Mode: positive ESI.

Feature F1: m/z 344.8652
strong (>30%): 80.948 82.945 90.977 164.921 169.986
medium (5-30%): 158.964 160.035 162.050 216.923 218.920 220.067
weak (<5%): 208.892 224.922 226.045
Reads as inorganic or metal-containing ion. (p = 0.80). Elutes at 0.3 min.

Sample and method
Species: Homo sapiens
Mass spectrometer: Q Exactive
This injection: material: serum
Title: U19 T1000 Serum Untargeted Metabolomics
MassIVE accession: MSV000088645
